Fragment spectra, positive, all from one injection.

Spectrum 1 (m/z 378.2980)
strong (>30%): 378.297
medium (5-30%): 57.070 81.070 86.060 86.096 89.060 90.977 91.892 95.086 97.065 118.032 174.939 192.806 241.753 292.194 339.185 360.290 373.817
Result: Fragments with one fitting formula: 97.065 C6H9O+, 95.086 C7H11+, 89.060 C4H9O2+, 86.096 C5H12N+, 86.060 C4H8NO+, 81.070 C6H9+, 57.070 C4H9+. Observed at 5.9 min.

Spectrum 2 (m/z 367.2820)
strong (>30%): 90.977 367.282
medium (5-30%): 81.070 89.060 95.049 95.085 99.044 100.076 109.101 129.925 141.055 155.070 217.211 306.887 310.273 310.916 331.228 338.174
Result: Fragments with one fitting formula: 155.070 C8H11O3+, 141.055 C7H9O3+, 109.101 C8H13+, 100.076 C5H10NO+, 99.044 C5H7O2+, 95.085 C7H11+, 95.049 C6H7O+, 89.060 C4H9O2+, 81.070 C6H9+. Observed at 4.8 min.

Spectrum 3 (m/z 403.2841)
strong (>30%): 125.096 [C8H13O+] 149.023 [C8H5O3+] 151.075 [C9H11O2+] 191.107 [C12H15O2+] 345.238
medium (5-30%): 69.070 [C5H9+] 71.086 [C5H11+] 80.948 81.070 [C6H9+] 95.085 [C7H11+] 107.086 [C8H11+] 135.117 [C10H15+] 177.091 [C11H13O2+] 192.110 205.123 [C13H17O2+] 323.243 341.254 345.176 346.241 359.263 403.282 [C25H39O4+ (precursor)]
weak (<5%): 152.079
Result: Tentative composition C25H39O4+. Observed at 5.9 min.

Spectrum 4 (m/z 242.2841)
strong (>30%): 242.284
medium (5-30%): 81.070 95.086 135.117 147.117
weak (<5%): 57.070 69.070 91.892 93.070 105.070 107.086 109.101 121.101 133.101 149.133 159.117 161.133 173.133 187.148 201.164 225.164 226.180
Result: The ion is C16H36N+. Observed at 4.9 min.

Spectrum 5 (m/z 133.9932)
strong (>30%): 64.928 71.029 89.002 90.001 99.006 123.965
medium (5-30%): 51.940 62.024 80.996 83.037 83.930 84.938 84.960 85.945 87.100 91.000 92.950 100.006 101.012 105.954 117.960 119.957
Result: Neutral losses: H2S to 100.006. Observed at 8.5 min.

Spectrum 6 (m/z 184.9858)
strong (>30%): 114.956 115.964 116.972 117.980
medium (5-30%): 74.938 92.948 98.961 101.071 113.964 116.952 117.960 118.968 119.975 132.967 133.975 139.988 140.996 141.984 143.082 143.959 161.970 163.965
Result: Reads as inorganic or metal-containing ion. Observed at 6.5 min.

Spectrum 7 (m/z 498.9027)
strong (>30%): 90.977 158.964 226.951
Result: Reads as salt cluster ion (C7H3O10F6Na6+). Observed at 8.2 min.

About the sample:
Sample origin: Homo sapiens
Instrument: Q Exactive
Preparation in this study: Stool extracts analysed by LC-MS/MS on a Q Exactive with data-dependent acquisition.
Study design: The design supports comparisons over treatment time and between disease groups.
Time: week 2
Clinical group: Crohn's disease
Material: feces
Title: Untargeted Metabolomics Samples UCSD
Tags: untargeted metabolomics, LCMS
